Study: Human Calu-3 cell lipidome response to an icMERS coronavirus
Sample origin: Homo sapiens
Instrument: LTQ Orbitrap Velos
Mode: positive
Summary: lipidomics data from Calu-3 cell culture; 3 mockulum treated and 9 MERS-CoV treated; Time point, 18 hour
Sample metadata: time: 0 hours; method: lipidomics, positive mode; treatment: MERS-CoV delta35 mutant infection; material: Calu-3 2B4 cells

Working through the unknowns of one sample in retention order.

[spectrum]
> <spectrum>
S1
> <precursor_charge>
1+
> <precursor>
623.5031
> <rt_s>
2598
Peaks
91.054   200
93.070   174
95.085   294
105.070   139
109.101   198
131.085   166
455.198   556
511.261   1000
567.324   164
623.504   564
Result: Tentative composition C41H67O4+. This scan alone may not settle the call.

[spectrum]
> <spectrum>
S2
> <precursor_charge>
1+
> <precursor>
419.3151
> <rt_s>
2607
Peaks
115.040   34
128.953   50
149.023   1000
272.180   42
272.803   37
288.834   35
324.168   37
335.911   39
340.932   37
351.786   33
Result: Likely formula C26H42O4 ([M+H]+, ion C26H43O4+). Confidence 0.89.
Possible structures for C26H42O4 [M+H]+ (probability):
Diisononyl phthalate, CC(C)CCCCCCOC(=O)c1ccccc1C(=O)OCCCCCCC(C)C: 20%
Octyl decyl phthalate, CCCCCCCCCCOC(=O)c1ccccc1C(=O)OCCCCCCCC: 6%
2-O-butan-2-yl 1-O-tetradecyl benzene-1,2-dicarboxylate, CCCCCCCCCCCCCCOC(=O)c1ccccc1C(=O)OC(C)CC: 4%
2-O-(5-methylhexyl) 1-O-undecyl benzene-1,2-dicarboxylate, CCCCCCCCCCCOC(=O)c1ccccc1C(=O)OCCCCC(C)C: 4%
Dinonyl phthalate, CCCCCCCCCOC(=O)c1ccccc1C(=O)OCCCCCCCCC: 4%
other: 62%
Annotated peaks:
149.023 C8H5O3+

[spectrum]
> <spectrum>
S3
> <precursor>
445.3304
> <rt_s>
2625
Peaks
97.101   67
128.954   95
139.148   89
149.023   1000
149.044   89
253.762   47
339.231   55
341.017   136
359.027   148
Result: Likely formula C28H44O4 ([M+H]+, ion C28H45O4+). Confidence 0.83.
Possible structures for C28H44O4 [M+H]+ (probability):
CCCCCCC=CCCOC(=O)c1ccccc1C(=O)OCCCCCCCCCC (in silico): 11%
other: 89%
Annotated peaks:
149.023 C8H5O3+
139.148 C10H19+
97.101 C7H13+

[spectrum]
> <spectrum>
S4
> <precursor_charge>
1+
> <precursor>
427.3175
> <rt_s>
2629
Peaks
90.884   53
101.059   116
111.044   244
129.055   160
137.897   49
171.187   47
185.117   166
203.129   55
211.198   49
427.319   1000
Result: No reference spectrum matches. Tentative formulas, best first: C26H44NaO3+ 0.16. By mass alone: 129.055 C6H9O3+, 111.044 C6H7O2+.

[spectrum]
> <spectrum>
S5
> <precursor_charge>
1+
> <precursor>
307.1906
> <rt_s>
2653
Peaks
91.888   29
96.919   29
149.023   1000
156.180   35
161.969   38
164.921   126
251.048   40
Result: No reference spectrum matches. Tentative formulas, best first: C18H27O4+ 0.19.

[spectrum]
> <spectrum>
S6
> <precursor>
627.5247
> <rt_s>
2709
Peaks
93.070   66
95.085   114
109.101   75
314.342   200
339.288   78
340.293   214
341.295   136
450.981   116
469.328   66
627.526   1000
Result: Tentative composition C41H69O4+. The selected precursor is its M+2 isotope peak.

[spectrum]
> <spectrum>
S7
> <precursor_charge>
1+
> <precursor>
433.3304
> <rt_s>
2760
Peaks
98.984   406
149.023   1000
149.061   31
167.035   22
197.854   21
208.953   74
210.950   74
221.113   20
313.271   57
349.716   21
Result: Tentative composition C27H45O4+. Confidence 0.58.
Possible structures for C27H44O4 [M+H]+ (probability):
2-O-decyl 1-O-nonyl benzene-1,2-dicarboxylate, CCCCCCCCCCOC(=O)c1ccccc1C(=O)OCCCCCCCCC: 16%
other: 84%
Annotated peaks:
149.023 C8H5O3+

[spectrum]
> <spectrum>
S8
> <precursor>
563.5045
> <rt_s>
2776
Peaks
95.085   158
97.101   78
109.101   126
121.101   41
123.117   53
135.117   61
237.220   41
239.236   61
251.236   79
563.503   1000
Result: Tentative composition C36H67O4+.
Annotated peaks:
563.503 precursor
251.236 C17H31O+
239.236 C16H31O+
237.220 C16H29O+
135.117 C10H15+
123.117 C9H15+
121.101 C9H13+
109.101 C8H13+
97.101 C7H13+
95.085 C7H11+

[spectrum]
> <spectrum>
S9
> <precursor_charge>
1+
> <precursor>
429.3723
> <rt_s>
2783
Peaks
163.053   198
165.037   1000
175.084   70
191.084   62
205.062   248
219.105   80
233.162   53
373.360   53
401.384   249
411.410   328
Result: The ion is C29H49O2+. This scan alone may not settle the call. Much of the strong signal is not assigned to this ion.

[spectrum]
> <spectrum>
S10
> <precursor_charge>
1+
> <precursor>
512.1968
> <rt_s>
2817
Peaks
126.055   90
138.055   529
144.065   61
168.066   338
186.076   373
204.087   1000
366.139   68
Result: Tentatively globo-H, CC(=O)NC1C(O)OC(CO)C(O)C1OC1OC(CO)C(O)C(O)C1OC1OC(C)C(O)C(O)C1O or a related isomer (C20H35NO15, [M+H-H2O]+). Confidence 0.52.
Possible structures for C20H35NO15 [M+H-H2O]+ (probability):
globo-H, CC(=O)NC1C(O)OC(CO)C(O)C1OC1OC(CO)C(O)C(O)C1OC1OC(C)C(O)C(O)C1O: 31%
Glycan Le-X Trisaccharide, CC(=O)NC1C(O)OC(CO)C(OC2OC(CO)C(O)C(O)C2O)C1OC1OC(C)C(O)C(O)C1O: 8%
Glycan Le-A Trisaccharide, CC(=O)NC1C(O)OC(CO)C(OC2OC(C)C(O)C(O)C2O)C1OC1OC(CO)C(O)C(O)C1O: 6%
other: 55%
Annotated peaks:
366.139 C14H24NO10+ (C6H10O4 lost)
204.087 C8H14NO5+
186.076 C8H12NO4+
168.066 C8H10NO3+
144.065 C6H10NO3+
138.055 C7H8NO2+
126.055 C6H8NO2+

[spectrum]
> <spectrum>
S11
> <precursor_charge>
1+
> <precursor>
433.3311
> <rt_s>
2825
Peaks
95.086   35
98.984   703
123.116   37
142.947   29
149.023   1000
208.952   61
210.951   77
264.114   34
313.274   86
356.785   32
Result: Tentative composition C27H45O4+. Confidence 0.58.
Possible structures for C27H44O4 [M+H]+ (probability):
2-O-decyl 1-O-nonyl benzene-1,2-dicarboxylate, CCCCCCCCCCOC(=O)c1ccccc1C(=O)OCCCCCCCCC: 16%
other: 84%
Annotated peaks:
313.274 C19H37O3+ (C8H8O lost)
149.023 C8H5O3+

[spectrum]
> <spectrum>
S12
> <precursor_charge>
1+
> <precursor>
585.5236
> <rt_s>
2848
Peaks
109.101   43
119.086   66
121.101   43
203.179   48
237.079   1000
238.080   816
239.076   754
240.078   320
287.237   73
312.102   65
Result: Tentative composition C39H69O3+. This scan alone may not settle the call. Much of the strong signal is not assigned to this ion.

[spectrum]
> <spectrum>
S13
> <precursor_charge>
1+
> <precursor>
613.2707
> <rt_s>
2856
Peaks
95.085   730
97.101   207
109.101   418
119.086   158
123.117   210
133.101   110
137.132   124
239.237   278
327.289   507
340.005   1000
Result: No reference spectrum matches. Formula: undetermined. By mass alone: 137.132 C10H17+, 133.101 C10H13+, 123.117 C9H15+, 119.086 C9H11+, 109.101 C8H13+, 97.101 C7H13+, 95.085 C7H11+.

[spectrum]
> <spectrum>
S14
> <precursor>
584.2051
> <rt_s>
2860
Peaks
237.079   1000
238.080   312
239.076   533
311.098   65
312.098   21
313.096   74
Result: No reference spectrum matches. Tentative formulas, best first: C29H34N3O8S+ 0.15.

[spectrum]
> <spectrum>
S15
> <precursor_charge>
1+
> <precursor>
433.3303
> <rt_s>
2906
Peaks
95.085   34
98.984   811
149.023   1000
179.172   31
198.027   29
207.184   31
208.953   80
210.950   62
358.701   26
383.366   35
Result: Tentative composition C27H45O4+. Confidence 0.58.
Possible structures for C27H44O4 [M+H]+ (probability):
2-O-decyl 1-O-nonyl benzene-1,2-dicarboxylate, CCCCCCCCCCOC(=O)c1ccccc1C(=O)OCCCCCCCCC: 16%
other: 84%
Annotated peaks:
149.023 C8H5O3+

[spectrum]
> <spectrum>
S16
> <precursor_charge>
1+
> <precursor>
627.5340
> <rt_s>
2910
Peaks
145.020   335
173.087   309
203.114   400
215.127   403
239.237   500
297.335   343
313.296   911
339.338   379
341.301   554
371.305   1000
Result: The ion is C41H71O4+. This scan alone may not settle the call.

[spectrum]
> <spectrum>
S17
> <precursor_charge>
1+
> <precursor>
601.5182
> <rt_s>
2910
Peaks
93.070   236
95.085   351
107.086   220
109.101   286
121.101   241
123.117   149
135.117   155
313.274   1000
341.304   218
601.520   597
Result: Tentative composition C39H69O4+.
Annotated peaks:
601.520 precursor
341.304 C21H41O3+
313.274 C19H37O3+
135.117 C10H15+
123.117 C9H15+
121.101 C9H13+
109.101 C8H13+
107.086 C8H11+
95.085 C7H11+
93.070 C7H9+

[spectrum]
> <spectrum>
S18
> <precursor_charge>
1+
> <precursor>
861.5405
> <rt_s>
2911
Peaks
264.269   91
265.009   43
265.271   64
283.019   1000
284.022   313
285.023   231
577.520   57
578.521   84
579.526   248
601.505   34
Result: Tentative composition C43H83NaO13P+. Confidence 0.66.
Annotated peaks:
577.520 C37H69O4+
283.019 C6H13NaO9P+
265.009 C6H11NaO8P+

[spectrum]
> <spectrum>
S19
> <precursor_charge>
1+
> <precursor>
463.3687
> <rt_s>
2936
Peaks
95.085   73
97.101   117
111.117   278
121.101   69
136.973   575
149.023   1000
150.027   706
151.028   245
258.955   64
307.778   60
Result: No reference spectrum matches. Formula: undetermined. By mass alone: 121.101 C9H13+, 111.117 C8H15+, 97.101 C7H13+, 95.085 C7H11+.

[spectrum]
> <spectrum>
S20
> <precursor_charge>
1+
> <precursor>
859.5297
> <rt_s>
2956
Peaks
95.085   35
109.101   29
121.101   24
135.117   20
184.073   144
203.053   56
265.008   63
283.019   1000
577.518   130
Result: Likely formula C43H81O13P ([M+Na]+, ion C43H81NaO13P+). Confidence 0.87.
Annotated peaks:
577.518 C37H69O4+
283.019 C6H13NaO9P+
265.008 C6H11NaO8P+
203.053 C6H12NaO6+
184.073 C9H12O4+•

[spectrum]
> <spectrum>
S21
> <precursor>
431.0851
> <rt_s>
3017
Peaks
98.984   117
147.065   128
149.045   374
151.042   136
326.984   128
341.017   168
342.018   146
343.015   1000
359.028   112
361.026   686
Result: Likely metal adduct ion. Confidence 0.54.

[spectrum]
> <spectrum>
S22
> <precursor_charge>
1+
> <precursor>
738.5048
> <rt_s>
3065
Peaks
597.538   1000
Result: Likely formula C41H72NO8P ([M+H]+, ion C41H73NO8P+). This scan alone may not settle the call. Confidence 0.91.

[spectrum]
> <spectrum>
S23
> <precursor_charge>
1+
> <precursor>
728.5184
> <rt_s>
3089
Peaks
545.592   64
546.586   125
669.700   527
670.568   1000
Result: The ion is C38H76NNaO8P+. This scan alone may not settle the call. Much of the strong signal is not assigned to this ion.

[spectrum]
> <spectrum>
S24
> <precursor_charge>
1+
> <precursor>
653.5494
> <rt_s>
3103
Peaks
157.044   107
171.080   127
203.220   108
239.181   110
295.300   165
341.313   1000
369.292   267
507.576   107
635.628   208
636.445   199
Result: The ion is C43H73O4+. This scan alone may not settle the call.

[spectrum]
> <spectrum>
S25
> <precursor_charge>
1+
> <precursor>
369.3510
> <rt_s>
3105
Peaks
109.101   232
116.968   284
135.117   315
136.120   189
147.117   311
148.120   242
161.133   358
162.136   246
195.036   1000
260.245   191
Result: Tentative composition C27H45+.

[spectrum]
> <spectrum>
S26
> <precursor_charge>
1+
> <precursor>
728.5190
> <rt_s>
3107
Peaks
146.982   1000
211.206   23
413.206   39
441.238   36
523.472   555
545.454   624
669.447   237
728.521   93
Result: Likely formula C38H76NO8P ([M+Na]+, ion C38H76NNaO8P+). Confidence 0.90.
Annotated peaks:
728.521 precursor
669.447 C35H67NaO8P+ (C3H9N lost)
523.472 C33H63O4+
146.982 C2H5NaO4P+

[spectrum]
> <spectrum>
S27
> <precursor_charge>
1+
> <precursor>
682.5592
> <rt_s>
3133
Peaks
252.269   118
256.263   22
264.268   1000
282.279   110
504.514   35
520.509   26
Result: Probably HexCer 34:1;O2, C40H77NO8, as [M+H-H2O]+. Confidence 0.81.
Annotated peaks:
282.279 C18H36NO+
264.268 C18H34N+
252.269 C17H34N+

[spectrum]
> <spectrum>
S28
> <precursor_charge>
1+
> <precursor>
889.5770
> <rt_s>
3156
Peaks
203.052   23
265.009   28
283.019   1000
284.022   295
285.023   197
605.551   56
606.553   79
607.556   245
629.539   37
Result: Tentative composition C47H86O13P+. Another ion of the same compound would help confirm this.

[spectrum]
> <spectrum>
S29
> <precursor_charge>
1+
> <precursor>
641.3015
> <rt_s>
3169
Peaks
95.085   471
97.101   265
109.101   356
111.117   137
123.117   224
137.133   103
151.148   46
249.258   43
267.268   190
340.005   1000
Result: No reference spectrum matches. Formula: undetermined. By mass alone: 137.133 C10H17+, 123.117 C9H15+, 111.117 C8H15+, 109.101 C8H13+, 97.101 C7H13+, 95.085 C7H11+.

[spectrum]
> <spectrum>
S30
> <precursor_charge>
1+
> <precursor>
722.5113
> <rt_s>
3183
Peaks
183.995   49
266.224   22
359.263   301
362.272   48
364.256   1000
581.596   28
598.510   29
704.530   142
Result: The ion is C41H73NO7P+. This scan alone may not settle the call.
